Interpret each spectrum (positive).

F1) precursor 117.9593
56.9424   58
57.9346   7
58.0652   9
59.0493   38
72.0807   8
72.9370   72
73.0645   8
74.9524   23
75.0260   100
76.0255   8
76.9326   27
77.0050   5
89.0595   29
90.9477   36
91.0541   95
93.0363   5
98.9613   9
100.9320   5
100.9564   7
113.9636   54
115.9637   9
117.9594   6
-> Neutral losses: HCN to 90.9477, HNCO to 74.9524, CH3NO to 72.9370. Formula: undetermined. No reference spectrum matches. Eluted at 0.6 min.

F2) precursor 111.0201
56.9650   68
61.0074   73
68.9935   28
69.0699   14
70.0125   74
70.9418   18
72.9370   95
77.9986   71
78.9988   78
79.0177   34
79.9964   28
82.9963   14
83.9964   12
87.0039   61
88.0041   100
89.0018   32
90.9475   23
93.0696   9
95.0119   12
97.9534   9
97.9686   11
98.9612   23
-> Formula: undetermined. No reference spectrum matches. Eluted at 0.7 min.

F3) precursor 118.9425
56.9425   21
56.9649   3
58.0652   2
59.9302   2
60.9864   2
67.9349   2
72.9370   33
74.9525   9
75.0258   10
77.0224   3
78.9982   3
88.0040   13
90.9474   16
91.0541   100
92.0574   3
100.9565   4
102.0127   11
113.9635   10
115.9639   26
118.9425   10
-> Reads as iron adduct ion (FeC2H2NNa+). Eluted at 0.7 min.

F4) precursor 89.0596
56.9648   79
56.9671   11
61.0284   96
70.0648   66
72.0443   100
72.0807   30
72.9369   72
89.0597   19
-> Neutral losses: C2H4 to 61.0284. Low-mass fragments fit 61.0284 C2H5O2+. Formula: undetermined. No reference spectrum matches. Eluted at 0.6 min.

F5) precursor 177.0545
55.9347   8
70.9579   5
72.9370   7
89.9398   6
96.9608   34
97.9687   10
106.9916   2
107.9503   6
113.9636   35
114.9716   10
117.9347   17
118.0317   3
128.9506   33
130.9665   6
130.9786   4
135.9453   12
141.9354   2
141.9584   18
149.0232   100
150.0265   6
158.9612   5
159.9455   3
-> Tentatively Monoethyl phthalate, CCOC(=O)c1ccccc1C(=O)O (C10H10O4, [M+H-H2O]+). Some main peaks are unassigned, so the spectrum may be mixed. Eluted at 0.6 min.

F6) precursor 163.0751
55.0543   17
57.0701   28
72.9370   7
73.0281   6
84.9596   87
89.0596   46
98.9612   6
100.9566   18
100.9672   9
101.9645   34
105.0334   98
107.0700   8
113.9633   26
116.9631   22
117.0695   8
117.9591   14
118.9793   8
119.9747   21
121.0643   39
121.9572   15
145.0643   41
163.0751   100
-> C10H11O2+; most likely C10H10O2 as [M+H]+. No structure assigned. Eluted at 0.6 min.

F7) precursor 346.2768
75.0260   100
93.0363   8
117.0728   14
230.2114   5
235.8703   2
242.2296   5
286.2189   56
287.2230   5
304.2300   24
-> Neutral losses: C3H6 to 304.2300. Ranked ion formulas (unconfirmed): C19H40NO2S+, score 0.88. Top candidate: [M+H]+ of C19H39NO2S. Assuming C19H40NO2S+: fragments: 304.2300 C16H34NO2S+, 286.2189 C16H32NOS+, 230.2114 C13H28NO2+, 117.0728 C6H13S+, 93.0363 C3H9OS+, 75.0260 C3H7S+. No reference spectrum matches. Eluted at 0.6 min.

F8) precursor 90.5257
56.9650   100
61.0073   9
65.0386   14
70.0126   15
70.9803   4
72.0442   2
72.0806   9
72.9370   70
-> Formula: undetermined. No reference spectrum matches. Eluted at 0.7 min.

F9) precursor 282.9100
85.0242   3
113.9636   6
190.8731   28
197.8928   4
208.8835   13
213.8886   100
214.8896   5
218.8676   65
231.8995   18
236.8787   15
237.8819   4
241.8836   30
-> Likely inorganic or metal-containing ion. Eluted at 0.7 min.

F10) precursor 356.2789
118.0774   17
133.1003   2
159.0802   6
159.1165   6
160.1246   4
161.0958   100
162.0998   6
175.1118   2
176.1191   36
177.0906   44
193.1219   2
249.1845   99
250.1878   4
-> Tentatively 1,4-bis(2-tert-butylperoxypropan-2-yl)benzene, CC(C)(C)OOC(C)(C)c1ccc(C(C)(C)OOC(C)(C)C)cc1 (C20H34O4, [M+NH4]+). Eluted at 0.6 min.
Ranked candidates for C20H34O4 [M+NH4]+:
  57% 1,4-bis(2-tert-butylperoxypropan-2-yl)benzene, CC(C)(C)OOC(C)(C)c1ccc(C(C)(C)OOC(C)(C)C)cc1
  43% not listed
Assigned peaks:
  177.0906: C11H13O2+
  176.1191: C12H16O+•
  161.0958: C11H13O+
  159.1165: C12H15+
  159.0802: C11H11O+
  118.0774: C9H10+•

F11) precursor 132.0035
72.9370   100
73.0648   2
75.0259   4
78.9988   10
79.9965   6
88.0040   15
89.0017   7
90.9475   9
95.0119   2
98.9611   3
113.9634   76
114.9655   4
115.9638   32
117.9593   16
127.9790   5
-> Likely inorganic or metal-containing ion. This scan alone may not settle the call. Eluted at 0.7 min.

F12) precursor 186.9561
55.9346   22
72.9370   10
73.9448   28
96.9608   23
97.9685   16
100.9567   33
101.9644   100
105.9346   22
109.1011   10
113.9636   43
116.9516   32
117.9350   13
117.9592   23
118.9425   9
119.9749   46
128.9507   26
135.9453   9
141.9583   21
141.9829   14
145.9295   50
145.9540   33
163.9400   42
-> Likely inorganic or metal-containing ion. Eluted at 0.6 min.

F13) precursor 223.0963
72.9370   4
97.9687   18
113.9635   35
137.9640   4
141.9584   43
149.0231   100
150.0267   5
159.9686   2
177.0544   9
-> [M+H]+ of C12H14O4; probably Diethyl phthalate, CCOC(=O)c1ccccc1C(=O)OCC or a near isomer. Likely class: Benzene and substituted derivatives. Eluted at 0.6 min.
Ranked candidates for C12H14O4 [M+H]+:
  48% Diethyl phthalate, CCOC(=O)c1ccccc1C(=O)OCC
  52% not listed
Assigned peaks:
  177.0544: C10H9O3+ (C2H6O lost)
  149.0231: C8H5O3+ (C4H10O lost)

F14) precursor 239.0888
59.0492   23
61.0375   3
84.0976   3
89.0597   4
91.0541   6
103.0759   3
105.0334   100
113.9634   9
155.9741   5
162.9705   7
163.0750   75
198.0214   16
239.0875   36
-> Tentatively Lactone G (AA-DEG), O=C1CCCCC(=O)OCCOCCO1 (C10H16O5, [M+Na]+). This ion alone may not settle the call. Eluted at 0.7 min.
Assigned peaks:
  239.0875: C10H16NaO5+ (precursor)
  163.0750: C10H11O2+ (H5NaO3 lost)
  105.0334: C7H5O+
  91.0541: C7H7+
  89.0597: C4H9O2+
  59.0492: C3H7O+

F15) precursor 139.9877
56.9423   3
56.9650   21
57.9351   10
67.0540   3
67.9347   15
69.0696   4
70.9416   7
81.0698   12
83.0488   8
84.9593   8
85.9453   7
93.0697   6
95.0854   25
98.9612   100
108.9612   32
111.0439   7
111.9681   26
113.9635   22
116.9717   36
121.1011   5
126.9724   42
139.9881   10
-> Likely inorganic or metal-containing ion. This scan alone may not settle the call. Eluted at 0.6 min.

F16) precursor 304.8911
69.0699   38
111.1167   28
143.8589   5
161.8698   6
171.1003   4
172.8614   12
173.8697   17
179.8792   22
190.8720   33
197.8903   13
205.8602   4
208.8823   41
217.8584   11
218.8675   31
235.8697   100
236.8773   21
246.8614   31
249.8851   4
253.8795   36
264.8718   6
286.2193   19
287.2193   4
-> Likely inorganic or metal-containing ion. Eluted at 0.6 min.

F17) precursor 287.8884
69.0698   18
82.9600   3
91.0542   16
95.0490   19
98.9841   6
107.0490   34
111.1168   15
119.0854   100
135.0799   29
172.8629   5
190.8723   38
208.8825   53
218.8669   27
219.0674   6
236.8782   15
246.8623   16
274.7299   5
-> Low-mass fragments fit 69.0698 C5H9+. Formula: undetermined. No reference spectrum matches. Eluted at 0.6 min.

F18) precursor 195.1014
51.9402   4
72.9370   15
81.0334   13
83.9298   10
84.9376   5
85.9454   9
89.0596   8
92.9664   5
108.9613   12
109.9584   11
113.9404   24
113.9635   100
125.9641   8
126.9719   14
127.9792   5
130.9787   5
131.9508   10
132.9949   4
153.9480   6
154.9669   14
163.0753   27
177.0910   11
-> C11H15O3+; most likely C11H14O3 as [M+H]+. No structure assigned. Some main peaks are unassigned, so the spectrum may be mixed. Eluted at 0.6 min.

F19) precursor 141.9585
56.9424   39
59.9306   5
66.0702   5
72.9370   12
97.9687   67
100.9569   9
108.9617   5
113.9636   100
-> Likely inorganic or metal-containing ion. Eluted at 0.6 min.

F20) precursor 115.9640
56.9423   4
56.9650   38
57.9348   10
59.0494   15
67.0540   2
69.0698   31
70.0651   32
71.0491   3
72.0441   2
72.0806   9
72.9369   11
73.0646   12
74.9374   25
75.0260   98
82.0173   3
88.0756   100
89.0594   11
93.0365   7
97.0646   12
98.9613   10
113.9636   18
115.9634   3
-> Formula: undetermined. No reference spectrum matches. Eluted at 0.7 min.

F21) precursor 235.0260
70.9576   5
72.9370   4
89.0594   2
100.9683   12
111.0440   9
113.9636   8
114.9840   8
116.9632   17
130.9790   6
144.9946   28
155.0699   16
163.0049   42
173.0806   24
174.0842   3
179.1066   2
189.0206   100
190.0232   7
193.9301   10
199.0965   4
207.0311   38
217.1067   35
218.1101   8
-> Reads as iron adduct ion (FeC7H15O5+). Eluted at 0.6 min.

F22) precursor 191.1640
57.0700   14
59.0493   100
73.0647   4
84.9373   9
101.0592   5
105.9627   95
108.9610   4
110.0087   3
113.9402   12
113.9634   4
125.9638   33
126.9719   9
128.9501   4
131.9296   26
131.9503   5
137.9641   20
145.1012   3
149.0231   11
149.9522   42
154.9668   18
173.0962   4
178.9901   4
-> C10H23O3+; most likely C10H22O3 as [M+H]+. No structure assigned. Some main peaks are unassigned, so the spectrum may be mixed. Eluted at 0.6 min.

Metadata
The study covers: Aspergillaceae sp., Meruliaceae sp.
Acquired on: Q Exactive Plus
Preparation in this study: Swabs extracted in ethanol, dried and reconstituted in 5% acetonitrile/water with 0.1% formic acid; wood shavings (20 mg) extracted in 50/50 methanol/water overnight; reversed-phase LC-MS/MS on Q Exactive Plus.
Sample: method: reverse phase LC-MS/MS, Q Exactive Plus; extract: ethanol swab extract; material: surface swab of wetted wood coupon (microbial growth)
Title: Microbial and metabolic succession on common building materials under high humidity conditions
Keywords: metabolomics, built environment, wood
